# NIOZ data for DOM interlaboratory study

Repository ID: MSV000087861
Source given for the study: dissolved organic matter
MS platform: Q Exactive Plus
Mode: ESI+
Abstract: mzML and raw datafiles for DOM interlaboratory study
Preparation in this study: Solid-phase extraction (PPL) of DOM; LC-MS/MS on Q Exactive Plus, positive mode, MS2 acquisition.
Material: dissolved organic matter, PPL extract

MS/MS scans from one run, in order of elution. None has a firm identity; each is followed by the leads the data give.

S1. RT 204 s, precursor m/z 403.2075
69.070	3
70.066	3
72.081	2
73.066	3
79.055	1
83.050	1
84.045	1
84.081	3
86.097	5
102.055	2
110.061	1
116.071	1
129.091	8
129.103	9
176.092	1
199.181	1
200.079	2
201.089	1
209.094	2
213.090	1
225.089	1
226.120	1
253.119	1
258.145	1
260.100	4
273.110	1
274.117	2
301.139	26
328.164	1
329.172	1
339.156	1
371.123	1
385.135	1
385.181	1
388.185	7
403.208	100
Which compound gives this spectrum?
Formula candidates: C18H31N2O8+ 0.59. Under C18H31N2O8+: assigned ions: 339.156 C16H23N2O6+, 301.139 C13H21N2O6+, 273.110 C11H17N2O6+, 253.119 C12H17N2O4+, 199.181 C11H23N2O+, 176.092 C7H14NO4+, 129.103 C6H13N2O+, 129.091 C7H13O2+, 116.071 C5H10NO2+, 110.061 C6H8NO+, 102.055 C4H8NO2+, 86.097 C5H12N+, 84.081 C5H10N+, 83.050 C5H7O+, 79.055 C6H7+, 73.066 C4H9O+, 72.081 C4H10N+, 70.066 C4H8N+, 69.070 C5H9+. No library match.

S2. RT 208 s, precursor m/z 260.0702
56.966	5
59.061	5	C2H7N2+
70.066	6	C4H8N+
72.081	7	C4H10N+
74.024	5	C2H4NO2+
84.045	4	C4H6NO+
84.081	10	C5H10N+
85.029	4	C4H5O2+
86.097	10	C5H12N+
88.040	12	C3H6NO2+
95.061	34	C5H7N2+
100.040	8	C4H6NO2+
102.055	12	C4H8NO2+
109.076	8	C6H9N2+
111.056	25	C5H7N2O+
126.055	5	C6H8NO2+
130.087	5	C6H12NO2+
136.039	6	C7H6NO2+
139.039	6	C7H7O3+
140.071	4	C7H10NO2+
146.045	19	C5H8NO4+
152.082	10	C7H10N3O+
154.086	4	C8H12NO2+
160.061	15	C6H10NO4+
168.065	5	C8H10NO3+ (CH4N2OS lost)
182.081	8	C9H12NO3+ (H2N2OS lost)
196.060	8	C9H10NO4+ (H4N2S lost)
196.133	7
200.049	69	C7H10N3O2S+ (C2H4O2 lost)
200.070	9
200.091	9
214.143	7
228.066	4
228.085	5
232.095	6
260.070	100	C9H14N3O4S+ (precursor)
What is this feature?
C9H14N3O4S+; most likely C9H13N3O4S as [M+H]+. No structure assigned. Class: Carboxylic acids and derivatives. This scan alone may not settle the call.

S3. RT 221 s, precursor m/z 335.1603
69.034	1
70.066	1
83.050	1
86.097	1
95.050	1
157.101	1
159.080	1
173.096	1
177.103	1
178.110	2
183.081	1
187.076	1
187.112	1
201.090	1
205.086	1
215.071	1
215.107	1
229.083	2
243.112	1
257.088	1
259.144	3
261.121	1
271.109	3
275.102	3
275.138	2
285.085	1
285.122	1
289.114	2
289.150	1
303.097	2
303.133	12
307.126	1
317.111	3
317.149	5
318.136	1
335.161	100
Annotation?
Best ion formula, uncertain: C17H23N2O5+. The call may need more than this one scan.

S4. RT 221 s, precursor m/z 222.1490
56.965	1
68.050	3	C4H6N+
69.071	2	C5H9+
70.066	1	C4H8N+
79.055	1	C6H7+
94.066	5	C6H8N+
99.045	2	C5H7O2+
105.070	1	C8H9+
106.065	3	C7H8N+
107.086	1	C8H11+
108.081	6	C7H10N+
122.097	4	C8H12N+
133.065	1	C9H9O+ (C4H11NO lost)
134.060	2	C8H8NO+ (C5H12O lost)
148.075	2	C9H10NO+ (C4H10O lost)
148.112	2	C10H14N+ (C3H6O2 lost)
150.091	10	C9H12NO+ (C4H8O lost)
162.054	3
162.091	5
162.128	2	C11H16N+ (C2H4O2 lost)
176.070	1
176.106	5
176.141	1
179.107	2	C11H15O2+ (C2H5N lost)
180.066	2
190.050	3
190.086	9
190.122	5	C12H16NO+ (CH4O lost)
194.080	2
194.118	6	C11H16NO2+ (C2H4 lost)
194.154	2	C12H20NO+ (CO lost)
204.064	1
204.102	4
204.138	6	C13H18NO+ (H2O lost)
208.096	1
222.149	100	C13H20NO2+ (precursor)
Best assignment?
Composition C13H20NO2+; not identified further. This scan alone may not settle the call.

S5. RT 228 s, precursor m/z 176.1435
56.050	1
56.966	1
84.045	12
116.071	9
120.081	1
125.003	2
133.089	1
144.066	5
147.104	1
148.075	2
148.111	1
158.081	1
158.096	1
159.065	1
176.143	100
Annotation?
No confident formula. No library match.

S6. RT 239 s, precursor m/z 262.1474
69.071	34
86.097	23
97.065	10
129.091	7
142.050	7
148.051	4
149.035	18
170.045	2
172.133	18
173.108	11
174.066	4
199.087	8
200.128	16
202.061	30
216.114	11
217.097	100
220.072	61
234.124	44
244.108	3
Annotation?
Fragments with one fitting formula: 172.133 C9H18NO2+, 129.091 C7H13O2+, 97.065 C6H9O+, 86.097 C5H12N+, 69.071 C5H9+. Commonly read as 86.097 (leucine or isoleucine immonium), though other structures fit. No confident formula. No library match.

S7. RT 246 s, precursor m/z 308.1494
72.081	2	C4H10N+
84.081	2	C5H10N+
86.097	4	C5H12N+
96.081	2	C6H10N+
101.072	2
120.081	8	C8H10N+
136.076	2	C8H10NO+
159.080	1	C11H11O+
162.091	2
180.102	7	C10H14NO2+
188.069	2
202.086	3
202.122	2
204.102	2	C12H14NO2+
216.066	2
216.101	3
220.097	4	C12H14NO3+ (C4H8O2 lost)
230.081	2	C13H12NO3+ (C3H10O2 lost)
230.118	3	C14H16NO2+ (C2H6O3 lost)
234.076	2
234.112	4
234.150	2	C14H20NO2+ (C2H2O3 lost)
244.096	2
248.091	5
248.127	4
248.163	2
258.076	2
258.114	2	C15H16NO3+ (CH6O2 lost)
262.109	3
262.141	2
276.088	4
276.124	16	C15H18NO4+ (CH4O lost)
290.103	5
290.140	6	C16H20NO4+ (H2O lost)
290.176	3
308.150	100	C16H22NO5+ (precursor)
Annotation?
Best ion formula, uncertain: C16H22NO5+.

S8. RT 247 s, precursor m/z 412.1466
69.034	7	C4H5O+
70.066	15	C4H8N+
84.081	8	C5H10N+
86.097	7	C5H12N+
102.055	9	C4H8NO2+
109.065	6	C7H9O+
130.086	12	C6H12NO2+
139.032	8
188.057	9
198.045	7
217.085	9
220.083	11
229.085	7
243.102	9
271.096	8
274.108	6
280.104	100
303.124	8
306.098	11
316.120	9
320.115	10
331.117	7
334.094	9
334.130	16
344.114	7
348.109	9
348.146	9
349.130	7
352.141	9
362.124	15
366.119	8
377.123	12
380.135	21
394.149	23
395.136	12
412.151	32	C16H22N5O8+ (precursor)
What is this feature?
C16H22N5O8+; most likely C16H21N5O8 as [M+H]+. No structure assigned. Class: Purine nucleosides. This scan alone may not settle the call.
Possible structures for C16H21N5O8 [M+H]+ (probability): COC(=O)CC(Nc1ncnc2c1ncn2C1OC(CO)C(O)C1O)C(=O)OC (in silico), p=15% | none of these, p=85%

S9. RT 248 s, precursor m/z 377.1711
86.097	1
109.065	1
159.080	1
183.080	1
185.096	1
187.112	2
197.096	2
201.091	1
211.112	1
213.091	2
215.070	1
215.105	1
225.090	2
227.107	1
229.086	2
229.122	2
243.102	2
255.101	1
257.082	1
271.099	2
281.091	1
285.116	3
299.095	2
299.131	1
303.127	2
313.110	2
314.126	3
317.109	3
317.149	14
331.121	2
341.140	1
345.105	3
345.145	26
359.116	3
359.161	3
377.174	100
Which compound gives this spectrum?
Precursor loses H2O to 359.161. Fragments with one fitting formula: 109.065 C7H9O+. No confident formula. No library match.

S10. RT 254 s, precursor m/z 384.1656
70.066	22
102.056	23
232.100	21
246.077	19
246.115	19
260.095	20
264.088	21	C13H14NO5+
264.121	32
274.109	21	C15H16NO4+
278.104	35
288.091	19
288.126	19
289.108	20	C16H17O5+ (C2H9NO3 lost)
292.083	28
292.120	38	C15H18NO5+ (C3H8O3 lost)
303.124	24	C17H19O5+ (CH7NO3 lost)
306.100	28
306.133	36
316.119	20	C17H18NO5+ (CH8O3 lost)
320.115	39	C16H18NO6+ (C2H8O2 lost)
321.134	19	C17H21O6+ (CH5NO2 lost)
324.107	36
324.146	28	C16H22NO6+ (C2H4O2 lost)
331.119	22	C18H19O6+ (2 H2O + NH3 lost)
334.094	25
334.131	40
338.126	23
348.148	19
349.130	37	C18H21O7+ (H2O + NH3 lost)
352.100	63
352.140	58	C17H22NO7+ (CH4O lost)
366.120	30
366.158	51
366.195	30
367.141	37	C18H23O8+ (NH3 lost)
384.168	100	C18H26NO8+ (precursor)
What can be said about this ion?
Composition C18H26NO8+; not identified further.

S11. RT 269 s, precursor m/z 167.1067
55.019	6	C3H3O+
67.055	6	C5H7+
71.050	4	C4H7O+ (C6H8O lost)
79.055	14	C6H7+ (C4H8O2 lost)
81.070	7	C6H9+ (C4H6O2 lost)
83.050	4	C5H7O+ (C5H8O lost)
84.960	97
91.055	4
93.070	15	C7H9+ (C3H6O2 lost)
95.050	47	C6H7O+ (C4H8O lost)
95.086	4	C7H11+ (C3H4O2 lost)
97.065	12	C6H9O+ (C4H6O lost)
99.044	8	C5H7O2+ (C5H8 lost)
102.971	28
107.050	15	C7H7O+ (C3H8O lost)
107.086	26	C8H11+ (C2H4O2 lost)
109.065	56	C7H9O+ (C3H6O lost)
111.044	7	C6H7O2+ (C4H8 lost)
111.081	10	C7H11O+ (C3H4O lost)
120.981	21
121.065	12	C8H9O+ (C2H6O lost)
121.101	17	C9H13+ (CH2O2 lost)
123.081	6	C8H11O+ (C2H4O lost)
125.060	17	C7H9O2+ (C3H6 lost)
125.071	3
125.096	8	C8H13O+ (C2H2O lost)
131.086	3
135.008	4
135.044	9
138.991	5
139.075	100	C8H11O2+ (C2H4 lost)
139.111	5	C9H15O+ (CO lost)
143.997	10
149.060	7
149.096	13	C10H13O+ (H2O lost)
167.106	21	C10H15O2+ (precursor)
What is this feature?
C10H15O2+; most likely C10H14O2 as [M+H]+. No structure assigned.

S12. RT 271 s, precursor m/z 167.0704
55.019	11	C3H3O+
67.055	5	C5H7+
71.050	4
79.055	14	C6H7+ (C3H4O3 lost)
81.070	7	C6H9+ (C3H2O3 lost)
83.086	7	C6H11+ (C3O3 lost)
84.960	90
91.055	4	C7H7+ (C2H4O3 lost)
93.070	21	C7H9+ (C2H2O3 lost)
95.050	17	C6H7O+ (C3H4O2 lost)
95.086	4
97.065	9	C6H9O+ (C3H2O2 lost)
99.044	4	C5H7O2+ (C4H4O lost)
102.971	25
105.070	4	C8H9+ (CH2O3 lost)
107.050	15	C7H7O+ (C2H4O2 lost)
107.086	50
109.065	30	C7H9O+ (C2H2O2 lost)
111.044	10	C6H7O2+ (C3H4O lost)
111.081	23	C7H11O+ (C2O2 lost)
120.981	15
121.065	14	C8H9O+ (CH2O2 lost)
121.101	23
123.081	5	C8H11O+ (CO2 lost)
125.060	12	C7H9O2+ (C2H2O lost)
125.096	7
131.086	5
135.044	7	C8H7O2+ (CH4O lost)
137.096	4
138.992	4
139.075	100	C8H11O2+ (CO lost)
139.111	4
143.997	8
149.060	7	C9H9O2+ (H2O lost)
149.096	37
167.071	51	C9H11O3+ (precursor)
Identity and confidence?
C9H11O3+; most likely C9H10O3 as [M+H]+. No structure assigned.

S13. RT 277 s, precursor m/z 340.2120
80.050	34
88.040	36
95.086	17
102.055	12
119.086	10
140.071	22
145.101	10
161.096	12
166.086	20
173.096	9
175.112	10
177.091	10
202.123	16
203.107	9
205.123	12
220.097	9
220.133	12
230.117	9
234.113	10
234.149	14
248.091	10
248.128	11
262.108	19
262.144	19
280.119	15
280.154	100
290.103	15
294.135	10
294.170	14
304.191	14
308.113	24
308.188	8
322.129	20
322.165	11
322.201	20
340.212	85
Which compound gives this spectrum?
C18H30NO5+; most likely C18H29NO5 as [M+H]+. No structure assigned.

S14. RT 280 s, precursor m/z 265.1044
85.065	5	C5H9O+
93.070	6	C7H9+
99.044	11	C5H7O2+
105.070	4	C8H9+
109.065	5	C7H9O+
119.086	3	C9H11+
121.101	6	C9H13+
123.081	5	C8H11O+
131.086	5	C10H11+
135.081	4	C9H11O+
145.065	4	C10H9O+
145.101	4	C11H13+
147.080	3	C10H11O+
149.096	3	C10H13O+
159.080	6	C11H11O+
159.117	5
161.096	6	C11H13O+
163.076	5	C10H11O2+
173.096	5	C12H13O+ (H5NaO4 lost)
177.091	7	C11H13O2+ (CH5NaO3 lost)
181.086	5	C10H13O3+ (C2H5NaO2 lost)
187.075	4	C12H11O2+ (H7NaO3 lost)
187.112	5
189.091	3	C12H13O2+ (H5NaO3 lost)
191.070	5
191.107	5	C12H15O2+ (H3NaO3 lost)
205.085	8	C10H14NaO3+ (C2H4O2 lost)
205.120	8
207.101	4
219.101	5	C11H16NaO3+ (CH2O2 lost)
219.136	3
233.081	4
233.131	5
247.096	4
247.131	5
265.105	100	C12H18NaO5+ (precursor)
Annotation?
C12H18NaO5+; most likely C12H18O5 as [M+Na]+. No structure assigned.

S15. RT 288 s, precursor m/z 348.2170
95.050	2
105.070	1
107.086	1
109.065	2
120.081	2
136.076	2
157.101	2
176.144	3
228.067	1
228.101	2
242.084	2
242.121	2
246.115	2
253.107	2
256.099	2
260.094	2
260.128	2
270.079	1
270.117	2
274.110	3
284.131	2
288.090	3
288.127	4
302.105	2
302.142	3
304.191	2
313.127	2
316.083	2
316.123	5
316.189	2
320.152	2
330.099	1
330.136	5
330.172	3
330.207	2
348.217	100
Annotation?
Precursor loses H2O to 330.207. Fragments with one fitting formula: 157.101 C12H13+, 136.076 C8H10NO+, 120.081 C8H10N+, 109.065 C7H9O+, 107.086 C8H11+, 105.070 C8H9+, 95.050 C6H7O+. Commonly read as 136.076 (tyrosine immonium), 120.081 (phenylalanine immonium), though other structures fit. No confident formula. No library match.

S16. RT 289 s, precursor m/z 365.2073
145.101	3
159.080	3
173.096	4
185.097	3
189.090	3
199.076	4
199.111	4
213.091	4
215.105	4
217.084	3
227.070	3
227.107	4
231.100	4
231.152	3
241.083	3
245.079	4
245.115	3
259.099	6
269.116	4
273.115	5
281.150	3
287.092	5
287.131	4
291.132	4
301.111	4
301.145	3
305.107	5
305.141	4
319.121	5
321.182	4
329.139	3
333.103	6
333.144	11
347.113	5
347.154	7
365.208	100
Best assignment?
Fragments with one fitting formula: 173.096 C12H13O+, 145.101 C11H13+. No confident formula. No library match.
